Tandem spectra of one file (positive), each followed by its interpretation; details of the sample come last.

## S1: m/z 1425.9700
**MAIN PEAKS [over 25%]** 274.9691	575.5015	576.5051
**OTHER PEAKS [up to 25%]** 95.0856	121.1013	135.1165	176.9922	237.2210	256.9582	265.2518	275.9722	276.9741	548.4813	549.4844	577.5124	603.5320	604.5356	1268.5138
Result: A weak lead: CL 68:3, C77H144O17P2, [M+Na]+. Estimated probability 0.55. RT 66.6 min.

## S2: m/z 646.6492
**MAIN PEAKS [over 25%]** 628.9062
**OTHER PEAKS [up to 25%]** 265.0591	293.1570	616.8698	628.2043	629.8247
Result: Ion formula probably C43H84NO2+. A better scan would help confirm this. Much of the strong signal is not assigned to this ion. RT 66.7 min.

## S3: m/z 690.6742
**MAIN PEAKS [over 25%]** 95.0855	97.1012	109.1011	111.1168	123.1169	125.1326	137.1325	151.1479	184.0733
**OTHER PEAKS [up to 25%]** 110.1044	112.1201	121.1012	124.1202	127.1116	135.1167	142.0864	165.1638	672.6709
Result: Small ions: 109.1011 C8H13+, 97.1012 C7H13+, 95.0855 C7H11+. Tentative formulas, best first: C45H88NO3+, score 0.23. RT 66.7 min.

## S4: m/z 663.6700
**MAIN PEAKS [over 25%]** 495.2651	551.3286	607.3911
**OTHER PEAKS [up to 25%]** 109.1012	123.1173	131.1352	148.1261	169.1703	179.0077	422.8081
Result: Reads as inorganic or metal-containing ion. A better scan would help confirm this. Estimated probability 0.77. RT 66.7 min.

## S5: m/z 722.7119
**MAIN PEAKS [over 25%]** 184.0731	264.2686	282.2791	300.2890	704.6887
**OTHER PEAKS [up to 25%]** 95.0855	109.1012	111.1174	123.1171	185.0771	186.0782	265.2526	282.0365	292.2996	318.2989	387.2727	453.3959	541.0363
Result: Small ions: 123.1171 C9H15+, 109.1012 C8H13+, 95.0855 C7H11+. RT 66.8 min.

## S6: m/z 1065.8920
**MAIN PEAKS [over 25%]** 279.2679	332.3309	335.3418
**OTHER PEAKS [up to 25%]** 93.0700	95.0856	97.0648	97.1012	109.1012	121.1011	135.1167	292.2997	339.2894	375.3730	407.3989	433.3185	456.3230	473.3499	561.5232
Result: Small ions: 135.1167 C10H15+, 121.1011 C9H13+, 95.0856 C7H11+. RT 66.8 min.

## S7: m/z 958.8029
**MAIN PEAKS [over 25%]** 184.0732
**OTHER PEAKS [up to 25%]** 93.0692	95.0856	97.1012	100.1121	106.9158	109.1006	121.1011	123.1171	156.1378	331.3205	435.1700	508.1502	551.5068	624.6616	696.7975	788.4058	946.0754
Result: Small ions: 100.1121 C6H14N+, 95.0856 C7H11+. RT 66.9 min.

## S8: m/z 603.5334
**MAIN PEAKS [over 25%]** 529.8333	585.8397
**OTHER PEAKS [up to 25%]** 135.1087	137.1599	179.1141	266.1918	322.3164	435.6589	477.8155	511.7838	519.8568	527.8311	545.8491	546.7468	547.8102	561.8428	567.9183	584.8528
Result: Composition C39H71O4+; not identified further. A better scan would help confirm this. RT 67.0 min.

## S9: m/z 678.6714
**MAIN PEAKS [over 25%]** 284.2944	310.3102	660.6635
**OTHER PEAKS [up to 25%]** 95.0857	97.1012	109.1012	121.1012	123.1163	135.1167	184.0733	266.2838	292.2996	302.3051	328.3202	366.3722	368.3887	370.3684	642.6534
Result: Neutral losses: H2O to 660.6635. A weak lead: Cer 44:1;O2, C44H87NO3, [M+H]+. Estimated probability 0.52. RT 67.0 min.

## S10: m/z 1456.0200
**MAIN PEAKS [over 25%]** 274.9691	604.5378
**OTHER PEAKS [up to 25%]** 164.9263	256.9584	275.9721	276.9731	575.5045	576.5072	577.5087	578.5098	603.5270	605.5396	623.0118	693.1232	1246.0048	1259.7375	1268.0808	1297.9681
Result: Ion formula probably C81H149O17P2+. Another ion of the same compound would help confirm this. RT 67.0 min.

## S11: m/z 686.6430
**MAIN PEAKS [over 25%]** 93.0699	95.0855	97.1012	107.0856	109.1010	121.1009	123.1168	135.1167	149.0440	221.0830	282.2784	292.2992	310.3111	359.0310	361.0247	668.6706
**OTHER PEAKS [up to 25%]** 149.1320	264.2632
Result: Small ions: 121.1009 C9H13+, 109.1010 C8H13+, 95.0855 C7H11+. RT 67.0 min.

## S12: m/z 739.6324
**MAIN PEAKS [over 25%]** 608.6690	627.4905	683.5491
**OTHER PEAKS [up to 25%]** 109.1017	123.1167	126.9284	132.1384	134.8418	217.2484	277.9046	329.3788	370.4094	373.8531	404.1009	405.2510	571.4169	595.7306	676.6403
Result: Small ions: 132.1384 C7H18NO+, 123.1167 C9H15+, 109.1017 C8H13+. RT 67.1 min.

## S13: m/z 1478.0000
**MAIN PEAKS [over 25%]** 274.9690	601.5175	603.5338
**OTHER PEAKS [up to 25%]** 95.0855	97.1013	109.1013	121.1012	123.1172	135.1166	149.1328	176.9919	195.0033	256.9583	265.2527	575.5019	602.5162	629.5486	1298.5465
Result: A weak lead: CL 72:5, C81H148O17P2, [M+Na]+. Estimated probability 0.57. RT 67.1 min.

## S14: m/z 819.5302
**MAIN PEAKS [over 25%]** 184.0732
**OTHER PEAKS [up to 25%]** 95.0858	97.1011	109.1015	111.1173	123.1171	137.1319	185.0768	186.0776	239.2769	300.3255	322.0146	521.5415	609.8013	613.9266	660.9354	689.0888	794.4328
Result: Small ions: 109.1015 C8H13+, 97.1011 C7H13+, 95.0858 C7H11+. RT 67.1 min.

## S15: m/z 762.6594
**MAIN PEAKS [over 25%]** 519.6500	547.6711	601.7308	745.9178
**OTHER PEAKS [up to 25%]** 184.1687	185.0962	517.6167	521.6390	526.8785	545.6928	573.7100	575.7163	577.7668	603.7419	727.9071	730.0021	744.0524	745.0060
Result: Composition C47H88NO6+; not identified further. A better scan would help confirm this. Much of the strong signal is not assigned to this ion. RT 67.1 min.

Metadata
Sample origin: Homo sapiens
Acquired on: LTQ Orbitrap Velos
Sample metadata: treatment: mock infection; time: 24 h; material: primary human airway epithelial cells; method: lipidomics LC-MS/MS positive mode, HSS T3 column, LTQ Orbitrap Velos
Study: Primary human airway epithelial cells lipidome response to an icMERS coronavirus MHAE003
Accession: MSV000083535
